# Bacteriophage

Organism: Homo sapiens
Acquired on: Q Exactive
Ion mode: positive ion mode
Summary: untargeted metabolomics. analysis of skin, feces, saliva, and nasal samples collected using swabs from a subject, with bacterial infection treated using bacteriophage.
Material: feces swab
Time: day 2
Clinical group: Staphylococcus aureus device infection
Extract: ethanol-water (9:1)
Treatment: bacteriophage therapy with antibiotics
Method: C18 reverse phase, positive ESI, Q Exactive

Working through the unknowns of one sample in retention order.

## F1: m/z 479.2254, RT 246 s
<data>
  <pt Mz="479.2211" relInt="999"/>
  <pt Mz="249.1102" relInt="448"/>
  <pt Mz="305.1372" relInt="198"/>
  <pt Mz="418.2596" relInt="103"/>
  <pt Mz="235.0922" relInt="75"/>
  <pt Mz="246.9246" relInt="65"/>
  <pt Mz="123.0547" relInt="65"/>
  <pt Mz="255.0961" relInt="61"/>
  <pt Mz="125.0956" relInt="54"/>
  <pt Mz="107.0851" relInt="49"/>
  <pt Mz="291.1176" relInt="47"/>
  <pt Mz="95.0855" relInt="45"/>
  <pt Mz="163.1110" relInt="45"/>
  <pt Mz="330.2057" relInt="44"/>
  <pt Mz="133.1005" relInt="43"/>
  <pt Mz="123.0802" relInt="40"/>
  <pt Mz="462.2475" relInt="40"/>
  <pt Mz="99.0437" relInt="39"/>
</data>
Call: By mass alone: 123.0802 C8H11O+, 107.0851 C8H11+, 99.0437 C5H7O2+, 95.0855 C7H11+.

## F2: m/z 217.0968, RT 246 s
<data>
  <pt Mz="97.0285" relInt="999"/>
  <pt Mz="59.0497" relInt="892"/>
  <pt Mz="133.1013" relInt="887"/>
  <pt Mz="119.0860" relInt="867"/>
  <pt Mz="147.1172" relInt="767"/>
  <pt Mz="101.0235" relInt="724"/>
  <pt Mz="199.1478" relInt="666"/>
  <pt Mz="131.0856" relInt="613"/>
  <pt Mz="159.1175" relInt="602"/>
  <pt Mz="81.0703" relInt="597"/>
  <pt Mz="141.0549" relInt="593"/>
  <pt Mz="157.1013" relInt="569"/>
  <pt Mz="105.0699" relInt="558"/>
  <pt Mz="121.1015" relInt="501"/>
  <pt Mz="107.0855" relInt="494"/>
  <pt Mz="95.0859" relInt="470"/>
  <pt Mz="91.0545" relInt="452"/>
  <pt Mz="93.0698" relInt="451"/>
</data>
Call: Tentative formulas, best first: C12H13N2O2+ (70% of fragment height). By mass alone: 133.1013 C10H13+, 131.0856 C10H11+, 121.1015 C9H13+, 119.0860 C9H11+, 107.0855 C8H11+, 105.0699 C8H9+, 97.0285 C5H5O2+, 95.0859 C7H11+, 93.0698 C7H9+, 91.0545 C7H7+, 81.0703 C6H9+, 59.0497 C3H7O+. Often a marker: 91.0545 (benzyl or tropylium); isomers are possible.

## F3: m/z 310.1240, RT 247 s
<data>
  <pt Mz="166.9564" relInt="999" assignment="C3H4O4PS+"/>
  <pt Mz="100.0216" relInt="552" assignment="C4H6NS+"/>
  <pt Mz="118.0322" relInt="462" assignment="C4H8NOS+"/>
  <pt Mz="116.0165" relInt="407" assignment="C4H6NOS+"/>
  <pt Mz="71.0131" relInt="162"/>
  <pt Mz="223.0191" relInt="62" assignment="C7H12O4PS+ (C5H13N lost)"/>
  <pt Mz="184.9668" relInt="41"/>
  <pt Mz="254.0612" relInt="40" assignment="C8H17NO4PS+ (C4H8 lost)"/>
  <pt Mz="82.9894" relInt="40"/>
  <pt Mz="197.9985" relInt="34"/>
</data>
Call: Ion formula probably C12H25NO4PS+. Confidence 0.67.
Candidates for C12H24NO4PS [M+H]+, with the chance of each: CCCCOP(=O)(OCCCC)SC=CC(=O)NC (in silico) 13%; none of these 87%

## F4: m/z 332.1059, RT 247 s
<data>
  <pt Mz="177.0288" relInt="999" assignment="C4H11NaO4P+"/>
  <pt Mz="140.0141" relInt="982"/>
  <pt Mz="332.1058" relInt="660" assignment="C12H24NNaO4PS+ (precursor)"/>
  <pt Mz="276.0440" relInt="31"/>
</data>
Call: Ion formula probably C12H24NNaO4PS+. Confidence 0.52.

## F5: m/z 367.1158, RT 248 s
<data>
  <pt Mz="367.1137" relInt="999" assignment="C19H20NaO6+ (precursor)"/>
  <pt Mz="275.2013" relInt="293"/>
  <pt Mz="99.0442" relInt="201" assignment="C5H7O2+"/>
  <pt Mz="81.0701" relInt="195" assignment="C6H9+"/>
  <pt Mz="155.0706" relInt="174" assignment="C8H11O3+"/>
  <pt Mz="95.0856" relInt="149" assignment="C7H11+"/>
  <pt Mz="109.1015" relInt="146" assignment="C8H13+"/>
  <pt Mz="79.0545" relInt="136" assignment="C6H7+"/>
  <pt Mz="93.0700" relInt="124" assignment="C7H9+"/>
  <pt Mz="107.0859" relInt="122" assignment="C8H11+"/>
  <pt Mz="67.0546" relInt="113" assignment="C5H7+"/>
  <pt Mz="133.1019" relInt="111" assignment="C10H13+"/>
  <pt Mz="95.0493" relInt="111" assignment="C6H7O+"/>
  <pt Mz="69.0701" relInt="106" assignment="C5H9+"/>
  <pt Mz="307.1160" relInt="103"/>
  <pt Mz="147.1169" relInt="102" assignment="C11H15+"/>
  <pt Mz="105.0700" relInt="101" assignment="C8H9+"/>
  <pt Mz="71.0494" relInt="97" assignment="C4H7O+"/>
</data>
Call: Ion formula probably C19H20NaO6+. A better scan would help confirm this. Confidence 0.74.

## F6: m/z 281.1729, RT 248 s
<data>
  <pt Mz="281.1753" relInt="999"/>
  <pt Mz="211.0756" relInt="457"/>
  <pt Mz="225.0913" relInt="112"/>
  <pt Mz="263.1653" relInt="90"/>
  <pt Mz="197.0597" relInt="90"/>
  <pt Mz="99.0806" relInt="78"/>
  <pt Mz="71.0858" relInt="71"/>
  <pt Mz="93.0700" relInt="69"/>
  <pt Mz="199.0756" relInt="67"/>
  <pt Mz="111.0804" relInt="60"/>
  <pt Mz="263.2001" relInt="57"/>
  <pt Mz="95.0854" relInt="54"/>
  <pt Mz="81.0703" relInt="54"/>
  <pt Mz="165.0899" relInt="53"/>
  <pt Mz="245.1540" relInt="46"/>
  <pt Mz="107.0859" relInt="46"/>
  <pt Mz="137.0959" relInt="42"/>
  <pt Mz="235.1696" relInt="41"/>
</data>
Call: Ion formula probably C16H25O4+.

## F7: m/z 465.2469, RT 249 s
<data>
  <pt Mz="465.2450" relInt="999" assignment="C23H38NaO8+ (precursor)"/>
  <pt Mz="249.1101" relInt="570" assignment="C12H18NaO4+"/>
  <pt Mz="305.1363" relInt="188" assignment="C15H22NaO5+"/>
  <pt Mz="217.1432" relInt="75" assignment="C11H21O4+"/>
  <pt Mz="97.1012" relInt="56" assignment="C7H13+"/>
  <pt Mz="125.0958" relInt="30" assignment="C8H13O+"/>
  <pt Mz="107.0853" relInt="30" assignment="C8H11+"/>
  <pt Mz="83.0856" relInt="25" assignment="C6H11+"/>
  <pt Mz="149.0590" relInt="22"/>
  <pt Mz="79.0544" relInt="19"/>
</data>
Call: Ion formula probably C23H38NaO8+. A better scan would help confirm this. Confidence 0.60.

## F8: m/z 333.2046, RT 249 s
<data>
  <pt Mz="333.2040" relInt="999" assignment="C18H30NaO4+ (precursor)"/>
  <pt Mz="315.1947" relInt="41"/>
  <pt Mz="93.0700" relInt="28" assignment="C7H9+"/>
  <pt Mz="81.0702" relInt="18" assignment="C6H9+"/>
  <pt Mz="135.0805" relInt="17" assignment="C9H11O+"/>
  <pt Mz="163.1113" relInt="16" assignment="C11H15O+"/>
  <pt Mz="243.1002" relInt="16"/>
  <pt Mz="109.1013" relInt="16" assignment="C8H13+"/>
  <pt Mz="79.0544" relInt="16" assignment="C6H7+"/>
  <pt Mz="95.0854" relInt="15" assignment="C7H11+"/>
  <pt Mz="121.1010" relInt="15" assignment="C9H13+"/>
  <pt Mz="107.0858" relInt="15" assignment="C8H11+"/>
  <pt Mz="121.0645" relInt="14" assignment="C8H9O+"/>
  <pt Mz="179.1072" relInt="14" assignment="C11H15O2+"/>
  <pt Mz="149.0964" relInt="14" assignment="C10H13O+"/>
  <pt Mz="315.1592" relInt="13"/>
  <pt Mz="123.0803" relInt="13" assignment="C8H11O+"/>
  <pt Mz="99.0439" relInt="12" assignment="C5H7O2+"/>
</data>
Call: Ion formula probably C18H30NaO4+. A better scan would help confirm this. Confidence 0.78.

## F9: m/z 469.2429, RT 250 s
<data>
  <pt Mz="469.2396" relInt="999" assignment="C24H37O9+ (precursor)"/>
  <pt Mz="125.0962" relInt="938" assignment="C8H13O+"/>
  <pt Mz="97.1013" relInt="897" assignment="C7H13+"/>
  <pt Mz="189.1118" relInt="661" assignment="C9H17O4+"/>
  <pt Mz="133.1012" relInt="513" assignment="C10H13+"/>
  <pt Mz="83.0857" relInt="350" assignment="C6H11+"/>
  <pt Mz="233.0789" relInt="345"/>
  <pt Mz="129.0524" relInt="292"/>
  <pt Mz="161.0962" relInt="287" assignment="C11H13O+"/>
  <pt Mz="227.1282" relInt="275" assignment="C12H19O4+"/>
  <pt Mz="55.0548" relInt="271" assignment="C4H7+"/>
  <pt Mz="107.0857" relInt="260" assignment="C8H11+"/>
  <pt Mz="336.1231" relInt="236"/>
  <pt Mz="151.1118" relInt="196" assignment="C10H15O+"/>
  <pt Mz="225.1124" relInt="186" assignment="C12H17O4+"/>
  <pt Mz="81.0701" relInt="184" assignment="C6H9+"/>
  <pt Mz="179.1069" relInt="165" assignment="C11H15O2+"/>
  <pt Mz="93.0700" relInt="162" assignment="C7H9+"/>
</data>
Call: Ion formula probably C24H37O9+. Confidence 0.57.

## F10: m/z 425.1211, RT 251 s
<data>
  <pt Mz="425.1220" relInt="999" assignment="C21H22NaO8+ (precursor)"/>
  <pt Mz="227.1281" relInt="935"/>
  <pt Mz="163.1119" relInt="644" assignment="C11H15O+"/>
  <pt Mz="135.1170" relInt="381" assignment="C10H15+"/>
  <pt Mz="107.0857" relInt="278" assignment="C8H11+"/>
  <pt Mz="149.0598" relInt="266" assignment="C9H9O2+"/>
  <pt Mz="145.1012" relInt="233" assignment="C11H13+"/>
  <pt Mz="95.0856" relInt="218" assignment="C7H11+"/>
  <pt Mz="97.1013" relInt="213" assignment="C7H13+"/>
  <pt Mz="125.0965" relInt="206" assignment="C8H13O+"/>
  <pt Mz="79.0545" relInt="184" assignment="C6H7+"/>
  <pt Mz="99.0443" relInt="175" assignment="C5H7O2+"/>
  <pt Mz="121.1013" relInt="173" assignment="C9H13+"/>
  <pt Mz="81.0702" relInt="167" assignment="C6H9+"/>
  <pt Mz="55.0549" relInt="142" assignment="C4H7+"/>
  <pt Mz="93.0698" relInt="140" assignment="C7H9+"/>
  <pt Mz="181.1224" relInt="125" assignment="C11H17O2+"/>
  <pt Mz="83.0860" relInt="124" assignment="C6H11+"/>
</data>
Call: Ion formula probably C21H22NaO8+. A better scan would help confirm this. Confidence 0.77.

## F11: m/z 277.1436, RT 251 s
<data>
  <pt Mz="277.1437" relInt="999" assignment="C16H21O4+ (precursor)"/>
  <pt Mz="81.0701" relInt="839" assignment="C6H9+"/>
  <pt Mz="135.1169" relInt="819" assignment="C10H15+"/>
  <pt Mz="93.0700" relInt="798" assignment="C7H9+"/>
  <pt Mz="107.0856" relInt="743" assignment="C8H11+"/>
  <pt Mz="213.1276" relInt="721" assignment="C15H17O+ (CH2O2 + H2O lost)"/>
  <pt Mz="195.1170" relInt="717" assignment="C15H15+ (CH6O4 lost)"/>
  <pt Mz="121.1012" relInt="698" assignment="C9H13+"/>
  <pt Mz="95.0856" relInt="546" assignment="C7H11+"/>
  <pt Mz="79.0545" relInt="534" assignment="C6H7+"/>
  <pt Mz="149.1326" relInt="511" assignment="C11H17+"/>
  <pt Mz="67.0546" relInt="496" assignment="C5H7+"/>
  <pt Mz="109.1013" relInt="322" assignment="C8H13+"/>
  <pt Mz="133.1014" relInt="312" assignment="C10H13+"/>
  <pt Mz="119.0857" relInt="302" assignment="C9H11+"/>
  <pt Mz="185.1325" relInt="297" assignment="C14H17+ (C2H4O4 lost)"/>
  <pt Mz="147.1170" relInt="295" assignment="C11H15+"/>
  <pt Mz="69.0702" relInt="281" assignment="C5H9+"/>
</data>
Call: Ion formula probably C16H21O4+. Confidence 0.84.

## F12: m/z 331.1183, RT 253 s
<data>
  <pt Mz="165.0547" relInt="999" assignment="C9H9O3+"/>
  <pt Mz="149.0598" relInt="831" assignment="C9H9O2+"/>
  <pt Mz="85.0286" relInt="609" assignment="C4H5O2+"/>
  <pt Mz="313.1782" relInt="423"/>
  <pt Mz="121.0282" relInt="393" assignment="C7H5O2+"/>
  <pt Mz="197.0123" relInt="297"/>
  <pt Mz="141.0549" relInt="289" assignment="C7H9O3+"/>
  <pt Mz="267.0535" relInt="238"/>
  <pt Mz="145.1014" relInt="210" assignment="C11H13+"/>
  <pt Mz="155.0703" relInt="198" assignment="C8H11O3+"/>
  <pt Mz="99.0441" relInt="187" assignment="C5H7O2+"/>
  <pt Mz="215.0228" relInt="167"/>
  <pt Mz="86.0319" relInt="155"/>
  <pt Mz="81.0337" relInt="151" assignment="C5H5O+"/>
  <pt Mz="105.0336" relInt="148" assignment="C7H5O+"/>
  <pt Mz="113.0595" relInt="134" assignment="C6H9O2+"/>
  <pt Mz="95.0854" relInt="130" assignment="C7H11+"/>
  <pt Mz="109.0285" relInt="129" assignment="C6H5O2+"/>
</data>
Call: Ion formula probably C18H19O6+. A better scan would help confirm this. Confidence 0.77.
Candidates for C18H18O6 [M+H]+, with the chance of each: O=C(OCCOCCOC(=O)c1ccc(O)cc1)c1ccccc1 (in silico) 6%; O=C(OCCOCCOC(=O)c1ccccc1O)c1ccccc1 (in silico) 6%; none of these 88%

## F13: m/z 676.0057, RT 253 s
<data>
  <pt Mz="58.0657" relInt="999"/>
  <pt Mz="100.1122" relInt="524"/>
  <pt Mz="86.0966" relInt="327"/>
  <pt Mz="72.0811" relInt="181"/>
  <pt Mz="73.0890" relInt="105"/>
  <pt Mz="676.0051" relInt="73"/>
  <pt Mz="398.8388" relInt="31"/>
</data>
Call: By mass alone: 100.1122 C6H14N+, 86.0966 C5H12N+, 72.0811 C4H10N+, 58.0657 C3H8N+. Often a marker: 86.0966 (leucine or isoleucine immonium); isomers are possible.

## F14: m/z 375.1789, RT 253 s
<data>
  <pt Mz="375.1773" relInt="999" assignment="C19H28NaO6+ (precursor)"/>
  <pt Mz="357.2705" relInt="430"/>
  <pt Mz="107.0858" relInt="67" assignment="C8H11+"/>
  <pt Mz="99.0440" relInt="51" assignment="C5H7O2+"/>
  <pt Mz="109.1011" relInt="50" assignment="C8H13+"/>
  <pt Mz="119.0855" relInt="49" assignment="C9H11+"/>
  <pt Mz="93.0700" relInt="46" assignment="C7H9+"/>
  <pt Mz="105.0700" relInt="46" assignment="C8H9+"/>
  <pt Mz="81.0700" relInt="45" assignment="C6H9+"/>
  <pt Mz="95.0854" relInt="44" assignment="C7H11+"/>
  <pt Mz="121.1011" relInt="44" assignment="C9H13+"/>
  <pt Mz="125.0962" relInt="36" assignment="C8H13O+"/>
  <pt Mz="123.0805" relInt="35" assignment="C8H11O+"/>
  <pt Mz="146.1046" relInt="35"/>
  <pt Mz="133.1010" relInt="35" assignment="C10H13+"/>
  <pt Mz="135.0799" relInt="30" assignment="C9H11O+"/>
  <pt Mz="159.1171" relInt="30" assignment="C12H15+"/>
  <pt Mz="339.2617" relInt="30"/>
</data>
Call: Ion formula probably C19H28NaO6+. A better scan would help confirm this. Confidence 0.75.

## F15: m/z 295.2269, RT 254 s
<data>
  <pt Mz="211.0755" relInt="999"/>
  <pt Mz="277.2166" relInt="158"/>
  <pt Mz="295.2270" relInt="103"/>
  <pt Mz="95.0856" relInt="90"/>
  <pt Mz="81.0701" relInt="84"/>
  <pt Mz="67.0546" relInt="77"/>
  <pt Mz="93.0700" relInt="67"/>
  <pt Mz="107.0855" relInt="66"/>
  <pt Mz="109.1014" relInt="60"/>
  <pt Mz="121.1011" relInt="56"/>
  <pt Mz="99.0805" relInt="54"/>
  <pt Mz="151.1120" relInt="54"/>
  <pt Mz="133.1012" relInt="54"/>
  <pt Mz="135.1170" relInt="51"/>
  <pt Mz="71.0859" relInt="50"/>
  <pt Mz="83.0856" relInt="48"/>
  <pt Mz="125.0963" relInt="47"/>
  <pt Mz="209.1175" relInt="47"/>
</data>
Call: Likely formula C18H30O3 ([M+H]+, ion C18H31O3+). Much of the strong signal is not assigned to this ion.

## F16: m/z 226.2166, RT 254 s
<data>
  <pt Mz="226.2169" relInt="999" assignment="C14H28NO+ (precursor)"/>
  <pt Mz="224.1248" relInt="182"/>
  <pt Mz="125.0962" relInt="104" assignment="C8H13O+"/>
  <pt Mz="189.1119" relInt="83"/>
  <pt Mz="97.1012" relInt="80" assignment="C7H13+"/>
  <pt Mz="107.0856" relInt="78" assignment="C8H11+"/>
  <pt Mz="170.0779" relInt="72"/>
  <pt Mz="81.0701" relInt="50" assignment="C6H9+"/>
  <pt Mz="67.0548" relInt="49" assignment="C5H7+"/>
  <pt Mz="183.0860" relInt="47"/>
  <pt Mz="215.1191" relInt="46"/>
  <pt Mz="95.0855" relInt="38" assignment="C7H11+"/>
  <pt Mz="105.0699" relInt="37" assignment="C8H9+"/>
  <pt Mz="93.0700" relInt="35" assignment="C7H9+"/>
  <pt Mz="206.1134" relInt="34"/>
  <pt Mz="79.0544" relInt="33" assignment="C6H7+"/>
  <pt Mz="55.0548" relInt="29" assignment="C4H7+"/>
  <pt Mz="169.0699" relInt="28"/>
</data>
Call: Ion formula probably C14H28NO+. The call may need more than this one scan. Confidence 0.82.

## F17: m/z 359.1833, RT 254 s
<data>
  <pt Mz="359.1832" relInt="999" assignment="C19H28NaO5+ (precursor)"/>
  <pt Mz="341.1726" relInt="120" assignment="C19H26NaO4+ (H2O lost)"/>
  <pt Mz="149.0600" relInt="104" assignment="C9H9O2+"/>
  <pt Mz="193.0504" relInt="57" assignment="C10H9O4+"/>
  <pt Mz="125.0961" relInt="35" assignment="C8H13O+"/>
  <pt Mz="105.0340" relInt="32" assignment="C7H5O+"/>
  <pt Mz="81.0700" relInt="22" assignment="C6H9+"/>
  <pt Mz="95.0857" relInt="21" assignment="C7H11+"/>
  <pt Mz="149.0239" relInt="18" assignment="C8H5O3+"/>
  <pt Mz="93.0699" relInt="18" assignment="C7H9+"/>
  <pt Mz="83.0857" relInt="18" assignment="C6H11+"/>
  <pt Mz="107.0855" relInt="17" assignment="C8H11+"/>
  <pt Mz="97.1012" relInt="17" assignment="C7H13+"/>
  <pt Mz="111.0805" relInt="15" assignment="C7H11O+"/>
  <pt Mz="67.0547" relInt="14" assignment="C5H7+"/>
  <pt Mz="127.1119" relInt="14" assignment="C8H15O+"/>
  <pt Mz="119.0857" relInt="13" assignment="C9H11+"/>
  <pt Mz="55.0548" relInt="13" assignment="C4H7+"/>
</data>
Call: Likely formula C19H28O5 ([M+Na]+, ion C19H28NaO5+). Confidence 0.88.

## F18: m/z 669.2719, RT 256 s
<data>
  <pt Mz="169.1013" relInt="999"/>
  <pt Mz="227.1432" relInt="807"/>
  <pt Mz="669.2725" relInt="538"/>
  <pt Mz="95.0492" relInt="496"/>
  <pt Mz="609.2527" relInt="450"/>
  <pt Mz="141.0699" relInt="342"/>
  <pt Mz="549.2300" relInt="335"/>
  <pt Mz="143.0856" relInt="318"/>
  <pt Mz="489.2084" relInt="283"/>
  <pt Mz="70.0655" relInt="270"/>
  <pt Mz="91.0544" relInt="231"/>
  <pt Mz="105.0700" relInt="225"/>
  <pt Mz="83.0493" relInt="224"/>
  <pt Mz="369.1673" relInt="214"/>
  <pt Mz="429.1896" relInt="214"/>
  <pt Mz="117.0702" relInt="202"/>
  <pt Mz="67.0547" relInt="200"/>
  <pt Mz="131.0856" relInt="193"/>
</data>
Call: Tentative formulas, best first: C27H45N2O17+ (96% of fragment height). Assuming C27H45N2O17+: fragments: 609.2527 C25H41N2O15+, 549.2300 C23H37N2O13+, 489.2084 C21H33N2O11+, 429.1896 C24H29O7+, 227.1432 C16H19O+, 169.1013 C13H13+, 143.0856 C11H11+, 141.0699 C11H9+, 131.0856 C10H11+, 117.0702 C9H9+, 105.0700 C8H9+, 95.0492 C6H7O+, 91.0544 C7H7+, 83.0493 C5H7O+, 70.0655 C4H8N+, 67.0547 C5H7+. Precursor loses C2H4O2 to 609.2527, C6H12O6 to 489.2084.

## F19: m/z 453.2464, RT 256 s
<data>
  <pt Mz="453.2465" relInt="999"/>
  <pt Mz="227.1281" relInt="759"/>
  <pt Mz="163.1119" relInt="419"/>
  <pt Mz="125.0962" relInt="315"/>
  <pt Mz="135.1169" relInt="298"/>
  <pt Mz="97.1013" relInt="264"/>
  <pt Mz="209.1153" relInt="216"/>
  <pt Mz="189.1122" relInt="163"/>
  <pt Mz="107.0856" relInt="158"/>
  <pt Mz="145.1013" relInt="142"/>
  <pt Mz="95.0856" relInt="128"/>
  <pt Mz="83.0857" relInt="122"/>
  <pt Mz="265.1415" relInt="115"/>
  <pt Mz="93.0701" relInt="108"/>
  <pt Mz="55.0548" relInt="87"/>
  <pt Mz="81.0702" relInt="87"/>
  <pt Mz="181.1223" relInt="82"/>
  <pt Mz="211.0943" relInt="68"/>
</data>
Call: The ion at 227.1281 would be the monomer if this is a proton-bound dimer. Tentative formulas, best first: C22H38NaO8+ (100% of fragment height). By mass alone: 163.1119 C11H15O+, 145.1013 C11H13+, 135.1169 C10H15+, 125.0962 C8H13O+, 107.0856 C8H11+, 97.1013 C7H13+, 95.0856 C7H11+, 93.0701 C7H9+, 83.0857 C6H11+, 81.0702 C6H9+, 55.0548 C4H7+.

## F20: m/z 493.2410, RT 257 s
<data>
  <pt Mz="493.2404" relInt="999" assignment="C24H38NaO9+ (precursor)"/>
  <pt Mz="249.1100" relInt="586" assignment="C12H18NaO4+"/>
  <pt Mz="305.1361" relInt="223" assignment="C15H22NaO5+"/>
  <pt Mz="125.0962" relInt="64" assignment="C8H13O+"/>
  <pt Mz="189.1123" relInt="46" assignment="C9H17O4+"/>
  <pt Mz="267.1209" relInt="40" assignment="C12H20NaO5+"/>
  <pt Mz="211.0938" relInt="34" assignment="C9H16NaO4+"/>
  <pt Mz="245.1381" relInt="34" assignment="C12H21O5+"/>
  <pt Mz="97.1013" relInt="31" assignment="C7H13+"/>
  <pt Mz="465.2527" relInt="26"/>
  <pt Mz="163.1118" relInt="20"/>
  <pt Mz="227.1284" relInt="19"/>
  <pt Mz="107.0858" relInt="18"/>
</data>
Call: Likely formula C24H38O9 ([M+Na]+, ion C24H38NaO9+). Confidence 0.71.

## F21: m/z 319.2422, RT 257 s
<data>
  <pt Mz="319.2420" relInt="999" assignment="C24H31+ (precursor)"/>
  <pt Mz="209.1327" relInt="461" assignment="C16H17+"/>
  <pt Mz="165.0912" relInt="174"/>
  <pt Mz="301.1799" relInt="75"/>
  <pt Mz="223.1487" relInt="72" assignment="C17H19+ (C7H12 lost)"/>
  <pt Mz="81.0702" relInt="48" assignment="C6H9+"/>
  <pt Mz="149.0965" relInt="46"/>
  <pt Mz="107.0859" relInt="45" assignment="C8H11+"/>
  <pt Mz="203.1070" relInt="43"/>
  <pt Mz="283.1700" relInt="39"/>
  <pt Mz="237.1647" relInt="38" assignment="C18H21+ (C6H10 lost)"/>
  <pt Mz="93.0701" relInt="37" assignment="C7H9+"/>
  <pt Mz="95.0856" relInt="35" assignment="C7H11+"/>
  <pt Mz="119.0855" relInt="34" assignment="C9H11+"/>
  <pt Mz="159.1169" relInt="29" assignment="C12H15+"/>
  <pt Mz="157.1013" relInt="28" assignment="C12H13+"/>
  <pt Mz="263.1801" relInt="27" assignment="C20H23+ (C4H8 lost)"/>
  <pt Mz="211.1479" relInt="27" assignment="C16H19+"/>
</data>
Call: Ion formula probably C24H31+. This ion alone may not settle the call. Confidence 0.61.

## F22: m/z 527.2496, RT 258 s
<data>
  <pt Mz="95.0493" relInt="999" assignment="C6H7O+"/>
  <pt Mz="227.1433" relInt="863" assignment="C16H19O+"/>
  <pt Mz="169.1013" relInt="764" assignment="C13H13+"/>
  <pt Mz="143.0857" relInt="424" assignment="C11H11+"/>
  <pt Mz="141.0698" relInt="262" assignment="C11H9+"/>
  <pt Mz="129.0699" relInt="254" assignment="C10H9+"/>
  <pt Mz="185.1325" relInt="253" assignment="C14H17+"/>
  <pt Mz="117.0701" relInt="248" assignment="C9H9+"/>
  <pt Mz="79.0545" relInt="228" assignment="C6H7+"/>
  <pt Mz="105.0699" relInt="205" assignment="C8H9+"/>
  <pt Mz="91.0543" relInt="204" assignment="C7H7+"/>
  <pt Mz="131.0856" relInt="171" assignment="C10H11+"/>
  <pt Mz="209.1329" relInt="169" assignment="C16H17+"/>
  <pt Mz="147.0804" relInt="168" assignment="C10H11O+"/>
  <pt Mz="107.0857" relInt="166" assignment="C8H11+"/>
  <pt Mz="121.0648" relInt="162" assignment="C8H9O+"/>
  <pt Mz="167.0857" relInt="161" assignment="C13H11+"/>
  <pt Mz="183.1173" relInt="152" assignment="C14H15+"/>
</data>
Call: Likely formula C26H38O11 ([M+H]+, ion C26H39O11+). Confidence 0.89.

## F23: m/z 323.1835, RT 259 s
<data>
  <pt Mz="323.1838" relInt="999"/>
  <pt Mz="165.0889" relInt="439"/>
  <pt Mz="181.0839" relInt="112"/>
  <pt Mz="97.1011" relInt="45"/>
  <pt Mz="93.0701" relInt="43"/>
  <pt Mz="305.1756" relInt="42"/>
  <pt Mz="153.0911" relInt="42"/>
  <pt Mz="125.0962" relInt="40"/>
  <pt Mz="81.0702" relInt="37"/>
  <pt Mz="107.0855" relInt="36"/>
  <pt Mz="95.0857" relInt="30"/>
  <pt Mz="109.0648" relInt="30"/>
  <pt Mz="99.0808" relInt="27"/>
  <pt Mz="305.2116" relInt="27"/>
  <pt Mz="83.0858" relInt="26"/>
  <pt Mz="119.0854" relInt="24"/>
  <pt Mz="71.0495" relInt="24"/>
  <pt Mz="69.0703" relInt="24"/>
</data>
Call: Tentative formulas, best first: C16H28NaO5+ (91% of fragment height). By mass alone: 125.0962 C8H13O+, 119.0854 C9H11+, 109.0648 C7H9O+, 107.0855 C8H11+, 99.0808 C6H11O+, 97.1011 C7H13+, 95.0857 C7H11+, 93.0701 C7H9+, 83.0858 C6H11+, 81.0702 C6H9+, 71.0495 C4H7O+, 69.0703 C5H9+.

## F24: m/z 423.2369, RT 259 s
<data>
  <pt Mz="423.2333" relInt="999" assignment="C21H36NaO7+ (precursor)"/>
  <pt Mz="280.1652" relInt="404"/>
  <pt Mz="133.1016" relInt="291" assignment="C10H13+"/>
  <pt Mz="125.0963" relInt="225" assignment="C8H13O+"/>
  <pt Mz="109.1014" relInt="218" assignment="C8H13+"/>
  <pt Mz="95.0856" relInt="217" assignment="C7H11+"/>
  <pt Mz="151.1118" relInt="206" assignment="C10H15O+"/>
  <pt Mz="67.0548" relInt="193" assignment="C5H7+"/>
  <pt Mz="96.0183" relInt="183"/>
  <pt Mz="107.0856" relInt="174" assignment="C8H11+"/>
  <pt Mz="93.0700" relInt="174" assignment="C7H9+"/>
  <pt Mz="227.1281" relInt="173" assignment="C12H19O4+"/>
  <pt Mz="169.0476" relInt="165" assignment="C6H10NaO4+"/>
  <pt Mz="81.0700" relInt="152" assignment="C6H9+"/>
  <pt Mz="91.0543" relInt="151" assignment="C7H7+"/>
  <pt Mz="135.0802" relInt="146" assignment="C9H11O+"/>
  <pt Mz="121.1013" relInt="143" assignment="C9H13+"/>
  <pt Mz="105.0700" relInt="135" assignment="C8H9+"/>
</data>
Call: Likely formula C21H36O7 ([M+Na]+, ion C21H36NaO7+). A better scan would help confirm this. Confidence 0.74.

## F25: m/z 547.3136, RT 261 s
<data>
  <pt Mz="189.1124" relInt="999" assignment="C9H17O4+"/>
  <pt Mz="125.0962" relInt="987" assignment="C8H13O+"/>
  <pt Mz="83.0857" relInt="872" assignment="C6H11+"/>
  <pt Mz="227.1281" relInt="856" assignment="C12H19O4+"/>
  <pt Mz="175.0968" relInt="740" assignment="C8H15O4+"/>
  <pt Mz="97.1012" relInt="735" assignment="C7H13+"/>
  <pt Mz="213.1124" relInt="664" assignment="C11H17O4+"/>
  <pt Mz="111.0805" relInt="475" assignment="C7H11O+"/>
  <pt Mz="143.0704" relInt="470" assignment="C7H11O3+"/>
  <pt Mz="245.1383" relInt="450" assignment="C12H21O5+"/>
  <pt Mz="341.1965" relInt="345" assignment="C18H29O6+"/>
  <pt Mz="359.2076" relInt="311" assignment="C18H31O7+"/>
  <pt Mz="69.0702" relInt="293" assignment="C5H9+"/>
  <pt Mz="355.2116" relInt="269" assignment="C19H31O6+"/>
  <pt Mz="373.2218" relInt="260" assignment="C19H33O7+"/>
  <pt Mz="369.2295" relInt="255"/>
  <pt Mz="55.0549" relInt="253" assignment="C4H7+"/>
  <pt Mz="529.2980" relInt="244"/>
</data>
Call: Ion formula probably C27H47O11+.
